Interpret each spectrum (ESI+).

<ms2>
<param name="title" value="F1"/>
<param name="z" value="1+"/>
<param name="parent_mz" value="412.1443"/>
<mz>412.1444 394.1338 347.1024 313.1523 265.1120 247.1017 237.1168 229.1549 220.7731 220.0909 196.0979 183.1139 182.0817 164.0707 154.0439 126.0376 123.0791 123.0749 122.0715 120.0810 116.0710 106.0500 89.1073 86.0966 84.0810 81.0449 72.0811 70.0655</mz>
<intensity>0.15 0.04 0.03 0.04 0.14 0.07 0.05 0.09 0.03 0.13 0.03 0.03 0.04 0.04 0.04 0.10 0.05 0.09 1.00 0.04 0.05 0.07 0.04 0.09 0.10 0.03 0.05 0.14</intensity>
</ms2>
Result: Fragments with one fitting formula: 122.0715 C6H8N3+, 106.0500 C3H8NO3+, 86.0966 C5H12N+, 84.0810 C5H10N+, 70.0655 C4H8N+. Tentative formulas, best first: C20H22N5O3S+ 0.25. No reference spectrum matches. Retention time: 2.7 min.

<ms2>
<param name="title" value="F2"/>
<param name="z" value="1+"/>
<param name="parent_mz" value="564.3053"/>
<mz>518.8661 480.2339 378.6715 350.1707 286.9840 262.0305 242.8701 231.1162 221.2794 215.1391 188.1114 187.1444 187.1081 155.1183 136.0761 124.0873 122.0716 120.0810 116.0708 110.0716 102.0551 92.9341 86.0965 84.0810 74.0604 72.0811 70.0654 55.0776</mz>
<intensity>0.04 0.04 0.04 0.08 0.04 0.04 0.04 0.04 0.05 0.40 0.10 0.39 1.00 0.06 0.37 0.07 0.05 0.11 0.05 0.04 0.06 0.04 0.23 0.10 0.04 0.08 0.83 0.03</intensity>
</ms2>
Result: Fragments with one fitting formula: 155.1183 C8H15N2O+, 136.0761 C8H10NO+, 124.0873 C6H10N3+, 122.0716 C6H8N3+, 120.0810 C8H10N+, 116.0708 C5H10NO2+, 102.0551 C4H8NO2+, 86.0965 C5H12N+, 84.0810 C5H10N+, 72.0811 C4H10N+, 70.0654 C4H8N+. Often a marker: 136.0761 (tyrosine immonium), 86.0965 (leucine or isoleucine immonium), 70.0654 (proline immonium); isomers are possible. No confident formula. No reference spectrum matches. Retention time: 2.4 min.

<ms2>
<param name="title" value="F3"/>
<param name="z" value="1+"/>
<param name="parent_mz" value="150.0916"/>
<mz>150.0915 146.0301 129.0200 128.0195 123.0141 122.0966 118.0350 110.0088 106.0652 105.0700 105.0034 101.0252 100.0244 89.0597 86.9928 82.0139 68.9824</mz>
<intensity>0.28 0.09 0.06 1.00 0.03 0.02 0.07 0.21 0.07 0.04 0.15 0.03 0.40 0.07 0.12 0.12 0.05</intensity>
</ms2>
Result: Tentative composition C9H12NO+. Possibly formed in the source. Much of the strong signal is not assigned to this ion. Retention time: 2.8 min.

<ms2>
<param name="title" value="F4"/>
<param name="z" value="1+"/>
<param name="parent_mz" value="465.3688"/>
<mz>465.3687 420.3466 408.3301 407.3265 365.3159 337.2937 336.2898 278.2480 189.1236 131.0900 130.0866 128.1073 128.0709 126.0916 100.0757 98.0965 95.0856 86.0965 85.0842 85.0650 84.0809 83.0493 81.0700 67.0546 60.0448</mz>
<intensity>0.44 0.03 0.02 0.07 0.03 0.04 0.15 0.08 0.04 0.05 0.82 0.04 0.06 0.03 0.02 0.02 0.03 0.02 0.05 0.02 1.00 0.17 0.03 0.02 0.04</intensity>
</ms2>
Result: Ion C27H49N2O4+, likely [M+H]+ of C27H48N2O4; structure open. Likely class: Carboxylic acids and derivatives. Retention time: 4.1 min.
Assigned peaks: 60.0448 C2H6NO+; 83.0493 C5H7O+; 84.0809 C5H10N+; 128.0709 C6H10NO2+; 130.0866 C6H12NO2+; 189.1236 C8H17N2O3+; 278.2480 C18H32NO+; 336.2898 C21H38NO2+; 407.3265 C24H43N2O3+; 465.3687 C27H49N2O4+ precursor

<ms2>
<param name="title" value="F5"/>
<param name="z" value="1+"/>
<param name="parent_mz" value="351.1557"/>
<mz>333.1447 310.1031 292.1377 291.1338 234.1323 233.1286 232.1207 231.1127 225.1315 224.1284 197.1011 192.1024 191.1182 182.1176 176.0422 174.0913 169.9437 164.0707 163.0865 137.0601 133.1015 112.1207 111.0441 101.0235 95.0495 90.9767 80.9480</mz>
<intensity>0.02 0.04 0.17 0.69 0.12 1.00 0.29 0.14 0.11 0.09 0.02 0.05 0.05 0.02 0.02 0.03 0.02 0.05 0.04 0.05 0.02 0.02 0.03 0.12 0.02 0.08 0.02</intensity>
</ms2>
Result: Mass differences fit C2H4O2 to 291.1338. Fragments with one fitting formula: 101.0235 C4H5O3+. Tentative formulas, best first: C17H23N2O6+ 0.33. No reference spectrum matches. Retention time: 3.6 min.

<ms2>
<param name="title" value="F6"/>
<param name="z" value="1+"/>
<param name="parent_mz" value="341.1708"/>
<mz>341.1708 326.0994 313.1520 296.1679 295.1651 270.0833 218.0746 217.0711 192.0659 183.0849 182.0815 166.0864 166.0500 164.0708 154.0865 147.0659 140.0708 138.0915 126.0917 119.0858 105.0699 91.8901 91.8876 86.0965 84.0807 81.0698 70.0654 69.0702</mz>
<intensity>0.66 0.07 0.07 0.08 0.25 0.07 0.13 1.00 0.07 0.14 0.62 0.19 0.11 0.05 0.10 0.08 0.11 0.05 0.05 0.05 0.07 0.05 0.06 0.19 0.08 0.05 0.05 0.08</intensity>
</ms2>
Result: Tentative composition C16H25N2O6+. Likely class: Carboxylic acids and derivatives. Retention time: 3.3 min.
Assigned peaks: 69.0702 C5H9+; 70.0654 C4H8N+; 81.0698 C6H9+; 84.0807 C5H10N+; 86.0965 C5H12N+; 105.0699 C8H9+; 119.0858 C9H11+; 126.0917 C7H12NO+; 138.0915 C8H12NO+; 140.0708 C7H10NO2+; 147.0659 C6H11O4+; 154.0865 C8H12NO2+; 164.0708 C9H10NO2+; 166.0500 C8H8NO3+; 166.0864 C9H12NO2+; 182.0815 C9H12NO3+; 192.0659 C10H10NO3+; 217.0711 C9H13O6+; 295.1651 C15H23N2O4+; 341.1708 C16H25N2O6+ precursor

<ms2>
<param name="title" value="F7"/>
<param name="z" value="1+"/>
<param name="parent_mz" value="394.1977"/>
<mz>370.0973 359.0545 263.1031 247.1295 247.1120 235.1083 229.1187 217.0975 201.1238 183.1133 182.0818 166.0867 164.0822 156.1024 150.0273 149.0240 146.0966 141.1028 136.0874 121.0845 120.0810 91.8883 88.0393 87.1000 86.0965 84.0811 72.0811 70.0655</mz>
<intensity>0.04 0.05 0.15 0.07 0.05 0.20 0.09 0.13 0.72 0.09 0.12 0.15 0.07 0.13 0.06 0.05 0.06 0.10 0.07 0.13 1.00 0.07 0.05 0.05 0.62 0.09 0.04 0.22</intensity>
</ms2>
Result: Ion C19H28N3O6+, likely [M+H]+ of C19H27N3O6; structure open. Retention time: 2.8 min.
Chance of each structure for C19H27N3O6 [M+H]+: Phe-Asp-Ile, CCC(C)C(NC(=O)C(CC(=O)O)NC(=O)C(N)Cc1ccccc1)C(=O)O 19%; Phe-Asp-Leu, CC(C)CC(NC(=O)C(CC(=O)O)NC(=O)C(N)Cc1ccccc1)C(=O)O 13%; none of these 68%
Assigned peaks: 70.0655 C4H8N+; 72.0811 C4H10N+; 84.0811 C5H10N+; 86.0965 C5H12N+; 88.0393 C3H6NO2+; 120.0810 C8H10N+; 136.0874 C7H10N3+; 141.1028 C7H13N2O+; 146.0966 C10H12N+; 149.0240 C8H5O3+; 156.1024 C8H14NO2+; 164.0822 C8H10N3O+; 166.0867 C9H12NO2+; 182.0818 C9H12NO3+; 183.1133 C9H15N2O2+; 201.1238 C9H17N2O3+; 217.0975 C12H13N2O2+; 229.1187 C10H17N2O4+; 235.1083 C12H15N2O3+; 247.1120 C18H15O+; 247.1295 C10H19N2O5+; 263.1031 C13H15N2O4+

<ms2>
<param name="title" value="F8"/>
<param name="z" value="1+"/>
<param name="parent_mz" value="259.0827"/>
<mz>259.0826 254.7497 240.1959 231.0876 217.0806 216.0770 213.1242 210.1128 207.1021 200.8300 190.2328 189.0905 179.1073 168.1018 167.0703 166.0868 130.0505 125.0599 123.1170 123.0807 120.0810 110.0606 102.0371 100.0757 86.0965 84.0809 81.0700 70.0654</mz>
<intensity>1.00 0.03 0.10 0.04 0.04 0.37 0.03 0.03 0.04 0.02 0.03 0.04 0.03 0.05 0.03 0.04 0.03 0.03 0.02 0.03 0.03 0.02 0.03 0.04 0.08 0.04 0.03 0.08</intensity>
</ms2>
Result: Tentative composition C12H11N4O3+. This spectrum alone may not be enough to confirm it. Retention time: 2.5 min.

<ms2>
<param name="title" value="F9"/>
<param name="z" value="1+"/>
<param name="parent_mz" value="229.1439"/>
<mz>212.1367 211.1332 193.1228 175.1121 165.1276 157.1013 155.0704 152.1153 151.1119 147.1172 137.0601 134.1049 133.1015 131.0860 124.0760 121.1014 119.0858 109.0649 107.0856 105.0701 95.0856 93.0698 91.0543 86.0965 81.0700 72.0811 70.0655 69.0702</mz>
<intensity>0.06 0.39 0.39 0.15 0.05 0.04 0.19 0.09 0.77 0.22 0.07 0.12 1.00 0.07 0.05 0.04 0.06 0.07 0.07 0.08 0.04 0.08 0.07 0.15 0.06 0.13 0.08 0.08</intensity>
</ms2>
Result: Mass differences fit H2O to 211.1332, 2 H2O to 193.1228, 3 H2O to 175.1121. Fragments with one fitting formula: 165.1276 C11H17O+, 155.0704 C8H11O3+, 151.1119 C10H15O+, 109.0649 C7H9O+, 107.0856 C8H11+, 93.0698 C7H9+, 86.0965 C5H12N+, 81.0700 C6H9+, 72.0811 C4H10N+, 70.0655 C4H8N+, 69.0702 C5H9+. Often a marker: 86.0965 (leucine or isoleucine immonium); isomers are possible. No confident formula. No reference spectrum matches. Retention time: 2.6 min.

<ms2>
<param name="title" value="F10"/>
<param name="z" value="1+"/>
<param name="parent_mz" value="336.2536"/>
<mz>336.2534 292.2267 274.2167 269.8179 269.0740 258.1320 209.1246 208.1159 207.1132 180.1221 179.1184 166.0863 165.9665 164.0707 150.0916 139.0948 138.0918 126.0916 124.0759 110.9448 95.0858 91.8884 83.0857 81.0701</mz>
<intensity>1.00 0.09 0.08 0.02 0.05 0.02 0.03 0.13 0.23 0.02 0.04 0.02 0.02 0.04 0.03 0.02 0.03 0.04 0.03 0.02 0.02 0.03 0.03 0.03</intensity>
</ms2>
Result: Tentative composition C20H34NO3+. Retention time: 3.4 min.

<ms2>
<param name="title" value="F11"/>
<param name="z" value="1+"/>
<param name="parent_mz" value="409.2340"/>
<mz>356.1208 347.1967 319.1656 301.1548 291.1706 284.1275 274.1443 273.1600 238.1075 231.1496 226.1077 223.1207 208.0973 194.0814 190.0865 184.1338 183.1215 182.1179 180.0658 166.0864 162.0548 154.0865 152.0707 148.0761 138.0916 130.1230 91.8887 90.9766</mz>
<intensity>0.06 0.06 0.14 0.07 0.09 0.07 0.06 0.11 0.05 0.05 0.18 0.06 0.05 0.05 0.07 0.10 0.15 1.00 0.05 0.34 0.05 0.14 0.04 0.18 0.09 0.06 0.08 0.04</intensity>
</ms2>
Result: Fragments with one fitting formula: 154.0865 C8H12NO2+, 138.0916 C8H12NO+, 130.1230 C7H16NO+. Tentative formulas, best first: C21H33N2O6+ 0.10. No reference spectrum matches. Retention time: 3.4 min.

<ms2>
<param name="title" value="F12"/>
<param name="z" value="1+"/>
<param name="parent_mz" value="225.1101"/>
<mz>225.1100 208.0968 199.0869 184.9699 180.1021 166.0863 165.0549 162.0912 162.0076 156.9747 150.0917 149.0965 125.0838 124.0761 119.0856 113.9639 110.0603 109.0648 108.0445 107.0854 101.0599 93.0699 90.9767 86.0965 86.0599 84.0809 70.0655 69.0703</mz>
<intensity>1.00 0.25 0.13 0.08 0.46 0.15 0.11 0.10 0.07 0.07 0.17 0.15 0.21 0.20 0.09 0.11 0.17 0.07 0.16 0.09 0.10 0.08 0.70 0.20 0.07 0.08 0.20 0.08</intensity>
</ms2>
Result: Fragments with one fitting formula: 150.0917 C9H12NO+, 107.0854 C8H11+, 101.0599 C5H9O2+, 86.0965 C5H12N+, 86.0599 C4H8NO+, 84.0809 C5H10N+, 70.0655 C4H8N+, 69.0703 C5H9+. Often a marker: 86.0965 (leucine or isoleucine immonium), 70.0655 (proline immonium); isomers are possible. No confident formula. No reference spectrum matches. Retention time: 2.5 min.

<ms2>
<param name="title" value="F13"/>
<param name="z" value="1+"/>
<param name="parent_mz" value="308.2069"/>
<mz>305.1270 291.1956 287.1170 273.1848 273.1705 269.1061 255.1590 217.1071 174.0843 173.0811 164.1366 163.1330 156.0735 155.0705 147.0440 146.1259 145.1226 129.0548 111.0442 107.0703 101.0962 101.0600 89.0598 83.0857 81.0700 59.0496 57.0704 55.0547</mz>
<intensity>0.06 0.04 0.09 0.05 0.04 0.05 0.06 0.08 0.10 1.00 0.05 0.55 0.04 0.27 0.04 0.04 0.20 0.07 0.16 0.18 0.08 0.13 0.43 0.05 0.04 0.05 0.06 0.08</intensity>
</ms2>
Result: The ion is C14H30NO6+. Retention time: 3.9 min.
Assigned peaks: 55.0547 C4H7+; 57.0704 C4H9+; 59.0496 C3H7O+; 83.0857 C6H11+; 89.0598 C4H9O2+; 101.0600 C5H9O2+; 101.0962 C6H13O+; 107.0703 C4H11O3+; 111.0442 C6H7O2+; 129.0548 C6H9O3+; 145.1226 C8H17O2+; 155.0705 C8H11O3+; 163.1330 C8H19O3+; 255.1590 C14H23O4+

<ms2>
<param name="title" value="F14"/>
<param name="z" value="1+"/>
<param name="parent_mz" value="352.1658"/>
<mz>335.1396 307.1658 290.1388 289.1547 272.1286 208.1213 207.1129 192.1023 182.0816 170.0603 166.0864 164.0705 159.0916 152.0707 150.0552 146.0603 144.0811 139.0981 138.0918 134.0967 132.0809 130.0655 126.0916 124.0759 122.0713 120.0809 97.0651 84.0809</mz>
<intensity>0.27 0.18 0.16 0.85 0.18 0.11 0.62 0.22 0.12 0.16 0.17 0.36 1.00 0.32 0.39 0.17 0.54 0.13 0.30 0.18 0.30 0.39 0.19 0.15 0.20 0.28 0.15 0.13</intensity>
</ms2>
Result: Tentatively Trp-Phe, NC(Cc1c[nH]c2ccccc12)C(=O)NC(Cc1ccccc1)C(=O)O or a related isomer (C20H21N3O3, [M+H]+). Retention time: 3.0 min.
Chance of each structure for C20H21N3O3 [M+H]+: Trp-Phe, NC(Cc1c[nH]c2ccccc12)C(=O)NC(Cc1ccccc1)C(=O)O 21%; H-phe-trp-oh, NC(Cc1ccccc1)C(=O)NC(Cc1c[nH]c2ccccc12)C(=O)O 6%; none of these 73%
Assigned peaks: 84.0809 C5H10N+; 97.0651 C6H9O+; 120.0809 C8H10N+; 122.0713 C6H8N3+; 124.0759 C7H10NO+; 126.0916 C7H12NO+; 130.0655 C9H8N+; 132.0809 C9H10N+; 134.0967 C9H12N+; 138.0918 C8H12NO+; 144.0811 C10H10N+; 146.0603 C9H8NO+; 150.0552 C8H8NO2+; 152.0707 C8H10NO2+; 159.0916 C10H11N2+; 164.0705 C9H10NO2+; 166.0864 C9H12NO2+; 170.0603 C11H8NO+; 182.0816 C9H12NO3+; 192.1023 C11H14NO2+; 207.1129 C11H15N2O2+; 208.1213 C11H16N2O2+•; 272.1286 C16H18NO3+; 335.1396 C20H19N2O3+

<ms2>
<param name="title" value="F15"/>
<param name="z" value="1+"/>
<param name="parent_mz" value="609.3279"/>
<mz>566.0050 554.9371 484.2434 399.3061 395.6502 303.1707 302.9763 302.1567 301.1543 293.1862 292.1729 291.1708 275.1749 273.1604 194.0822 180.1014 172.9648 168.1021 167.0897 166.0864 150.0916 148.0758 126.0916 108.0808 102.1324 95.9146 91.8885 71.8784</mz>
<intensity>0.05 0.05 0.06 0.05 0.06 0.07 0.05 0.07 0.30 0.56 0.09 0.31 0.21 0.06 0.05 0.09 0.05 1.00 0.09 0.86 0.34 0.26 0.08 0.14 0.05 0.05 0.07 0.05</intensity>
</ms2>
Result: Ion C33H45N4O7+, likely [M+H]+ of C33H44N4O7; structure open. Retention time: 4.0 min.
Chance of each structure for C33H44N4O7 [M+H]+: CCC1=C(C)C(Cc2[nH]c(Cc3[nH]c(CC4NC(=O)C(C)=C4CCO)c(C)c3CCC(=O)O)c(CCC(=O)O)c2C)NC1=O 10%; none of these 90%
Assigned peaks: 108.0808 C7H10N+; 126.0916 C7H12NO+; 148.0758 C9H10NO+; 150.0916 C9H12NO+; 166.0864 C9H12NO2+; 168.1021 C9H14NO2+; 180.1014 C10H14NO2+; 194.0822 C10H12NO3+; 273.1604 C16H21N2O2+; 275.1749 C16H23N2O2+; 291.1708 C16H23N2O3+; 293.1862 C16H25N2O3+; 301.1543 C17H21N2O3+; 303.1707 C17H23N2O3+; 399.3061 C30H39+; 484.2434 C26H34N3O6+

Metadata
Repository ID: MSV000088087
